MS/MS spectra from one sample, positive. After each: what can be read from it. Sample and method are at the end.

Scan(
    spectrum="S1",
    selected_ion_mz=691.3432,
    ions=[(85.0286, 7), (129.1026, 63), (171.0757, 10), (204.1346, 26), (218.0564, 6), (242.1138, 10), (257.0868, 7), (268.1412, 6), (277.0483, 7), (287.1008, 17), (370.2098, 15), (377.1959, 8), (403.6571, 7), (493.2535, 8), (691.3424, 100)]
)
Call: Low-mass fragments fit 129.1026 C6H13N2O+, 85.0286 C4H5O2+. Ranked ion formulas (unconfirmed): C31H52KN6O9+ 0.08. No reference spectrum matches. Energy setting: 25.

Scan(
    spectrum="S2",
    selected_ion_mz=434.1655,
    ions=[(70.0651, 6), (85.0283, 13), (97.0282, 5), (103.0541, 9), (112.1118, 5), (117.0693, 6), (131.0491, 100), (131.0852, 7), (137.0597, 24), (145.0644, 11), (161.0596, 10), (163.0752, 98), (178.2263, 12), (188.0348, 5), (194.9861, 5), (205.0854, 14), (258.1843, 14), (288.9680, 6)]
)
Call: Ion C18H28NO11+, likely [M+NH4]+ of C18H24O11; structure open. This scan alone may not settle the call. (p = 0.92). Energy setting: 50.
Peak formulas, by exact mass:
m/z 85.0283 C4H5O2+
m/z 97.0282 C5H5O2+
m/z 103.0541 C8H7+
m/z 117.0693 C9H9+
m/z 131.0491 C9H7O+
m/z 131.0852 C10H11+
m/z 137.0597 C8H9O2+
m/z 145.0644 C10H9O+
m/z 161.0596 C10H9O2+
m/z 163.0752 C10H11O2+
m/z 188.0348 C10H6NO3+
m/z 205.0854 C12H13O3+

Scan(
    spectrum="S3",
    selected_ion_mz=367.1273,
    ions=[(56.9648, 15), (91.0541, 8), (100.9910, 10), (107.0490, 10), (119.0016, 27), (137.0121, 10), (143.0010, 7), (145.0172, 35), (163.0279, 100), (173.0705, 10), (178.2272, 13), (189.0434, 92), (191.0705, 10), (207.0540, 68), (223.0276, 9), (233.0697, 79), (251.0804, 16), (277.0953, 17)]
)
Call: Low-mass fragments fit 107.0490 C7H7O+, 91.0541 C7H7+. No formula scored well. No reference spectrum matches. Energy setting: 50.

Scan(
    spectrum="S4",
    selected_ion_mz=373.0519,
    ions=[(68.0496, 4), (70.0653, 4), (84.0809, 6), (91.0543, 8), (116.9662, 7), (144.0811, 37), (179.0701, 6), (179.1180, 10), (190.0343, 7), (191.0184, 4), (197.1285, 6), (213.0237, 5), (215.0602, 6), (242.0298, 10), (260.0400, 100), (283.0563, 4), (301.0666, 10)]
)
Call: Low-mass fragments fit 144.0811 C10H10N+, 91.0543 C7H7+, 84.0809 C5H10N+. No formula scored well. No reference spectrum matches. Energy setting: 40.

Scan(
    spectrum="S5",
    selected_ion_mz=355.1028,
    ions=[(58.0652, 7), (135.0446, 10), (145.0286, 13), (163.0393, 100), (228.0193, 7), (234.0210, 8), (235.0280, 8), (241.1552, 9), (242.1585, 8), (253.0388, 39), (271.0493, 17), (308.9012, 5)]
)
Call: Likely Chlorogenic Acid, O=C(C=Cc1ccc(O)c(O)c1)OC1CC(O)(C(=O)O)CC(O)C1O or a close isomer (C16H18O9, [M+H]+). (p = 0.73). Energy setting: 40.
Peak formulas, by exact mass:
m/z 135.0446 C8H7O2+
m/z 145.0286 C9H5O2+
m/z 163.0393 C9H7O3+ (C7H12O6 lost)
Chance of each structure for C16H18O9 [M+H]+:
Chlorogenic Acid, O=C(C=Cc1ccc(O)c(O)c1)OC1CC(O)(C(=O)O)CC(O)C1O (0.22)
O=C(C=Cc1ccc(O)c(O)c1)C1C(O)C(O)C(O)CC1(O)C(=O)O (0.08)
Cryptochlorogenic acid, O=C(C=Cc1ccc(O)c(O)c1)OC1C(O)CC(O)(C(=O)O)CC1O (0.05)
1-Caffeoylquinic acid, O=C(C=Cc1ccc(O)c(O)c1)OC1(C(=O)O)CC(O)C(O)C(O)C1 (0.03)
O=C(O)C1(O)CC(O)C(O)C(O)(C(=O)C=Cc2ccc(O)c(O)c2)C1 (0.03)
not listed (0.59)

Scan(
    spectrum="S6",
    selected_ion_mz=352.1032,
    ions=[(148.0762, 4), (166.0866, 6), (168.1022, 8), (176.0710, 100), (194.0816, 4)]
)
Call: Ion C16H18NO8+, likely [M+H]+ of C16H17NO8; structure open. (p = 0.72). Energy setting: 40.
Peak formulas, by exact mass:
m/z 148.0762 C9H10NO+
m/z 166.0866 C9H12NO2+ (C7H6O6 lost)
m/z 168.1022 C9H14NO2+ (C7H4O6 lost)
m/z 176.0710 C10H10NO2+ (C6H8O6 lost)
m/z 194.0816 C10H12NO3+ (C6H6O5 lost)

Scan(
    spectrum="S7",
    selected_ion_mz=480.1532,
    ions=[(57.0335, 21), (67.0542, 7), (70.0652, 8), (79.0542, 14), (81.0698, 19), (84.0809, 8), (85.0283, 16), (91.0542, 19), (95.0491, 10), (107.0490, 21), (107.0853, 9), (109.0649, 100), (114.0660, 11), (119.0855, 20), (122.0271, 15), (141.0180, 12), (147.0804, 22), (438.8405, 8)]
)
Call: Ion C19H30NO11S+, likely [M+H]+ of C19H29NO11S; structure open. This scan alone may not settle the call. (p = 0.70). Energy setting: 50.
Peak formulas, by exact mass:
m/z 57.0335 C3H5O+
m/z 67.0542 C5H7+
m/z 70.0652 C4H8N+
m/z 79.0542 C6H7+
m/z 81.0698 C6H9+
m/z 84.0809 C5H10N+
m/z 85.0283 C4H5O2+
m/z 91.0542 C7H7+
m/z 95.0491 C6H7O+
m/z 107.0490 C7H7O+
m/z 107.0853 C8H11+
m/z 109.0649 C7H9O+
m/z 119.0855 C9H11+
m/z 122.0271 C3H8NO2S+
m/z 141.0180 C6H5O4+
m/z 147.0804 C10H11O+

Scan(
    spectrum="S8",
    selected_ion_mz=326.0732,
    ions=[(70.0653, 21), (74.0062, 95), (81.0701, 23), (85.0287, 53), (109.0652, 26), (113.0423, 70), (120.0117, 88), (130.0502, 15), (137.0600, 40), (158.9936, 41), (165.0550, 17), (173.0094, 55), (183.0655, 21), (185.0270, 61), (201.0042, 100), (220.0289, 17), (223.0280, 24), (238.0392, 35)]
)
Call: Best ion formula, uncertain: C11H20NO6S2+. (p = 0.54). Energy setting: 40.
Peak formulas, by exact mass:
m/z 70.0653 C4H8N+
m/z 74.0062 C2H4NS+
m/z 81.0701 C6H9+
m/z 85.0287 C4H5O2+
m/z 109.0652 C7H9O+
m/z 113.0423 C6H9S+
m/z 120.0117 C3H6NO2S+
m/z 130.0502 C5H8NO3+ (C6H12O3S2 lost)
m/z 137.0600 C8H9O2+ (C3H11NO4S2 lost)
m/z 165.0550 C9H9O3+ (C2H11NO3S2 lost)
m/z 173.0094 C7H9OS2+ (C4H11NO5 lost)
m/z 183.0655 C9H11O4+ (C2H9NO2S2 lost)
m/z 185.0270 C8H9O3S+ (C3H11NO3S lost)
m/z 201.0042 C8H9O2S2+ (C3H11NO4 lost)
m/z 223.0280 C7H11O6S+ (C4H9NS lost)
m/z 238.0392 C7H12NO6S+ (C4H8S lost)

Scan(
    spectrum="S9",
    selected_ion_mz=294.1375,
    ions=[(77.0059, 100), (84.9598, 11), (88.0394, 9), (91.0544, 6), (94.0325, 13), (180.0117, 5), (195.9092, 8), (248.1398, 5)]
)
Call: Low-mass fragments fit 91.0544 C7H7+, 88.0394 C3H6NO2+. Ranked ion formulas (unconfirmed): C12H24NO5S+ 0.48. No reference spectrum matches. Energy setting: 40.

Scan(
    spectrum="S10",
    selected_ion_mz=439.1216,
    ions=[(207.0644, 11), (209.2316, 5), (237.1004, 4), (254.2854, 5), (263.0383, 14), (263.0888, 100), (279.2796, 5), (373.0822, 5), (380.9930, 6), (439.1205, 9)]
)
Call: Best ion formula, uncertain: C18H24NaO11+. This scan alone may not settle the call. (p = 0.72). Energy setting: 30.
Peak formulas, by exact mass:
m/z 263.0383 C7H12NaO9+ (C11H12O2 lost)
m/z 263.0888 C12H16NaO5+ (C6H8O6 lost)
m/z 439.1205 C18H24NaO11+ precursor

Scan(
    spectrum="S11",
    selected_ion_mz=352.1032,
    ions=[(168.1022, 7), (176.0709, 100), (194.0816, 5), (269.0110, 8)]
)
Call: Ion C16H18NO8+, likely [M+H]+ of C16H17NO8; structure open. (p = 0.74). Energy setting: 30.
Peak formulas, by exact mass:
m/z 168.1022 C9H14NO2+ (C7H4O6 lost)
m/z 176.0709 C10H10NO2+ (C6H8O6 lost)
m/z 194.0816 C10H12NO3+ (C6H6O5 lost)

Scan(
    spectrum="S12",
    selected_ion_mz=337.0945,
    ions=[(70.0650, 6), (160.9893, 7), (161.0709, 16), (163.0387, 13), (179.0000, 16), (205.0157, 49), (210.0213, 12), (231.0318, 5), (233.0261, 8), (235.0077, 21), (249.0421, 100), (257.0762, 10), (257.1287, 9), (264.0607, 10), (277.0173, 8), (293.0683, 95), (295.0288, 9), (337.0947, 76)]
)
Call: Low-mass fragments fit 161.0709 C9H9N2O+, 70.0650 C4H8N+. No formula scored well. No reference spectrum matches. Energy setting: 30.

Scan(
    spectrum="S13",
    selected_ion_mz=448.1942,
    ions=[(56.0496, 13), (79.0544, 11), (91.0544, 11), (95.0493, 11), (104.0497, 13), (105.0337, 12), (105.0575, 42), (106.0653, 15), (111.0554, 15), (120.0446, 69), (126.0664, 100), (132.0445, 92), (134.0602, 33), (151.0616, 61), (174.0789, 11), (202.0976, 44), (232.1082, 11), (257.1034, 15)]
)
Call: [M+H]+ of C19H25N7O6; a weak lead is NC1=NC2NCC(CNc3ccc(C(=O)NC(CCC(=O)O)C(=O)O)cc3)NC2C(=O)N1 or something close to it. Likely class: Carboxylic acids and derivatives. This scan alone may not settle the call. (p = 0.51). Energy setting: 80.
Peak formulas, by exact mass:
m/z 56.0496 C3H6N+
m/z 79.0544 C6H7+
m/z 91.0544 C7H7+
m/z 95.0493 C6H7O+
m/z 104.0497 C7H6N+
m/z 105.0337 C7H5O+
m/z 105.0575 C7H7N+•
m/z 106.0653 C7H8N+
m/z 111.0554 C5H7N2O+
m/z 120.0446 C7H6NO+
m/z 126.0664 C5H8N3O+
m/z 132.0445 C8H6NO+
m/z 134.0602 C8H8NO+
m/z 151.0616 C6H7N4O+
m/z 174.0789 C10H10N2O+•
m/z 202.0976 C11H12N3O+
m/z 232.1082 C12H14N3O2+
m/z 257.1034 C13H13N4O2+ (C6H13N3O4 lost)
Chance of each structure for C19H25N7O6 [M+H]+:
NC1=NC2NCC(CNc3ccc(C(=O)NC(CCC(=O)O)C(=O)O)cc3)NC2C(=O)N1 (0.30)
not listed (0.70)

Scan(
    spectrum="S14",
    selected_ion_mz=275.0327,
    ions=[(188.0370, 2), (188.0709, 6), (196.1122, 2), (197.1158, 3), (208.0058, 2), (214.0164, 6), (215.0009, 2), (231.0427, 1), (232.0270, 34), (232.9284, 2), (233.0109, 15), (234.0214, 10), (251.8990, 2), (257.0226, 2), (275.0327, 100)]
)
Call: Reads as iron adduct ion (FeC8H15N2O5+). This scan alone may not settle the call. (p = 0.80). Energy setting: 15.

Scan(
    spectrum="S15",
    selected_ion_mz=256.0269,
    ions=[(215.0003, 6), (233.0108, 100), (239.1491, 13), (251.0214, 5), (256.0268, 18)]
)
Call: Reads as iron adduct ion (FeC9H14NO4+). (p = 0.76). Energy setting: 15.

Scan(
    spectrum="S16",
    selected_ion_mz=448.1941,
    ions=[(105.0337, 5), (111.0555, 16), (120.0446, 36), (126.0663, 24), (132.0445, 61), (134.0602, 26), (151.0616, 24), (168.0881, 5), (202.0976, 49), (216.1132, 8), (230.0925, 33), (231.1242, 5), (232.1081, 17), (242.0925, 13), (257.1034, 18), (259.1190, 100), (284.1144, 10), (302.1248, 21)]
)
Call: [M+H]+ of C19H25N7O6; a weak lead is NC1=NC2NCC(CNc3ccc(C(=O)NC(CCC(=O)O)C(=O)O)cc3)NC2C(=O)N1 or something close to it. Likely class: Carboxylic acids and derivatives. (p = 0.51). Energy setting: 60.
Peak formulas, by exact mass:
m/z 105.0337 C7H5O+
m/z 111.0555 C5H7N2O+
m/z 120.0446 C7H6NO+
m/z 126.0663 C5H8N3O+
m/z 132.0445 C8H6NO+
m/z 134.0602 C8H8NO+
m/z 151.0616 C6H7N4O+
m/z 168.0881 C6H10N5O+
m/z 202.0976 C11H12N3O+
m/z 216.1132 C12H14N3O+
m/z 230.0925 C12H12N3O2+
m/z 231.1242 C12H15N4O+
m/z 232.1081 C12H14N3O2+
m/z 242.0925 C13H12N3O2+
m/z 257.1034 C13H13N4O2+ (C6H13N3O4 lost)
m/z 284.1144 C14H14N5O2+ (C5H12N2O4 lost)
m/z 302.1248 C14H16N5O3+ (C5H10N2O3 lost)
Chance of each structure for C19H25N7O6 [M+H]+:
NC1=NC2NCC(CNc3ccc(C(=O)NC(CCC(=O)O)C(=O)O)cc3)NC2C(=O)N1 (0.37)
not listed (0.63)

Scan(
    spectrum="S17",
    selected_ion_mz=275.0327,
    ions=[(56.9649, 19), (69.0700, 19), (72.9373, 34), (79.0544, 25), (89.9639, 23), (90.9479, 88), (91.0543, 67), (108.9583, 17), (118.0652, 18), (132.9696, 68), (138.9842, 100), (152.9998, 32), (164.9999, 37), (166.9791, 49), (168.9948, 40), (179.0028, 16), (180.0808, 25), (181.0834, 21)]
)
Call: Reads as iron adduct ion (FeC8H15N2O5+). (p = 0.82). Energy setting: 60.

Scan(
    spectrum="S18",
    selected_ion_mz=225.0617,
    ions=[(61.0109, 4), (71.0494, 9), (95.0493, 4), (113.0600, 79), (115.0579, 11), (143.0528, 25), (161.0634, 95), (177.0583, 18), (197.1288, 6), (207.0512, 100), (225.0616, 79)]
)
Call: Ion C8H17O3S2+, likely [M+H]+ of C8H16O3S2; structure open. (p = 0.83). Energy setting: 10.
Peak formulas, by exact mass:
m/z 61.0109 C2H5S+ (C6H12O3S lost)
m/z 71.0494 C4H7O+ (C4H10O2S2 lost)
m/z 95.0493 C6H7O+ (C2H10O2S2 lost)
m/z 113.0600 C6H9O2+ (C2H8OS2 lost)
m/z 115.0579 C6H11S+ (C2H6O3S lost)
m/z 143.0528 C7H11OS+ (CH6O2S lost)
m/z 161.0634 C7H13O2S+ (CH4OS lost)
m/z 177.0583 C7H13O3S+ (CH4S lost)
m/z 207.0512 C8H15O2S2+ (H2O lost)
m/z 225.0616 C8H17O3S2+ precursor

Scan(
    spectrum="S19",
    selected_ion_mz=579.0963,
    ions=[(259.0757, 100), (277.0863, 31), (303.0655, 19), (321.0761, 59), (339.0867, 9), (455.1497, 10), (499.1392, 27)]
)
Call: Mass differences fit SO3 to 499.1392. Ranked ion formulas (unconfirmed): C29H23O11S+ 0.69. The first would be C29H22O11S as [M+H]+. If C29H23O11S+: main product ions: 499.1392 C29H23O8+, 455.1497 C28H23O6+, 339.0867 C19H15O6+, 321.0761 C19H13O5+, 303.0655 C19H11O4+, 277.0863 C18H13O3+, 259.0757 C18H11O2+. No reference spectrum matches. Energy setting: 25.

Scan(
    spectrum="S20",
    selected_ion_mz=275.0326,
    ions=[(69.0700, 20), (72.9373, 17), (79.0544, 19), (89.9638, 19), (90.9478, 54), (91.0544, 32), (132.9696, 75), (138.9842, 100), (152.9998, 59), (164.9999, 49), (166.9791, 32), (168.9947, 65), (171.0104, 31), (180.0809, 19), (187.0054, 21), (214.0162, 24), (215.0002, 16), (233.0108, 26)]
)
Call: Reads as iron adduct ion (FeC8H15N2O5+). (p = 0.82). Energy setting: 50.

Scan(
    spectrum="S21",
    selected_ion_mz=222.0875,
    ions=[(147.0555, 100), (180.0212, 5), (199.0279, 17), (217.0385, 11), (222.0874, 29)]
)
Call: Best ion formula, uncertain: C10H12N3O3+. (p = 0.83). Energy setting: 15.
Peak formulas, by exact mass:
m/z 147.0555 C8H7N2O+ (C2H5NO2 lost)
m/z 222.0874 C10H12N3O3+ precursor

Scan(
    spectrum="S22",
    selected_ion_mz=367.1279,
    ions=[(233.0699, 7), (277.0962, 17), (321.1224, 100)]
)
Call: Reads as metal adduct ion. (p = 0.64). Energy setting: 25.

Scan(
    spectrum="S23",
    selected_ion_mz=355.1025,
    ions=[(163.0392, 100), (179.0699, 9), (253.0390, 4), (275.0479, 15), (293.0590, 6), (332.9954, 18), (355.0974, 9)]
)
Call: [M+H]+ of C16H18O9; a weak lead is Chlorogenic Acid, O=C(C=Cc1ccc(O)c(O)c1)OC1CC(O)(C(=O)O)CC(O)C1O or something close to it. (p = 0.61). Energy setting: 15.
Peak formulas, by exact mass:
m/z 163.0392 C9H7O3+ (C7H12O6 lost)
m/z 179.0699 C10H11O3+ (C6H8O6 lost)
Chance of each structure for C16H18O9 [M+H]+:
Chlorogenic Acid, O=C(C=Cc1ccc(O)c(O)c1)OC1CC(O)(C(=O)O)CC(O)C1O (0.36)
O=C(C=Cc1ccc(O)c(O)c1)C1C(O)C(O)C(O)CC1(O)C(=O)O (0.09)
Cryptochlorogenic acid, O=C(C=Cc1ccc(O)c(O)c1)OC1C(O)CC(O)(C(=O)O)CC1O (0.05)
1-Caffeoylquinic acid, O=C(C=Cc1ccc(O)c(O)c1)OC1(C(=O)O)CC(O)C(O)C(O)C1 (0.04)
O=C(C=Cc1ccc(O)c(O)c1)OC(=O)C1(O)CC(O)C(O)C(O)C1 (0.04)
not listed (0.42)

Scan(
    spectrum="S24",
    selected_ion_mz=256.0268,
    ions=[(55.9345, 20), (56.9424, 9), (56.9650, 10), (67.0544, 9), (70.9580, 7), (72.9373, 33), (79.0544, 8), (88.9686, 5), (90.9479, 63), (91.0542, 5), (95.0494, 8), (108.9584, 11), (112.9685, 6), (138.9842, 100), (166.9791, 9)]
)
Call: Reads as inorganic or metal-containing ion. (p = 0.65). Energy setting: 80.

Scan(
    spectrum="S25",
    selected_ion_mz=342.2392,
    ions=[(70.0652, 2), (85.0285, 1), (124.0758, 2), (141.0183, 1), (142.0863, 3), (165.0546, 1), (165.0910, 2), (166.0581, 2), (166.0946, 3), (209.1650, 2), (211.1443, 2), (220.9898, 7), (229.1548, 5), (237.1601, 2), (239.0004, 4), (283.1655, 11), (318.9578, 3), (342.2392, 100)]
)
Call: Mass differences fit C3H9N to 283.1655. Low-mass fragments fit 142.0863 C7H12NO2+, 141.0183 C6H5O4+, 124.0758 C7H10NO+, 85.0285 C4H5O2+, 70.0652 C4H8N+. No formula scored well. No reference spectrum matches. Energy setting: 25.

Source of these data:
Source given for the study: Homo sapiens
Data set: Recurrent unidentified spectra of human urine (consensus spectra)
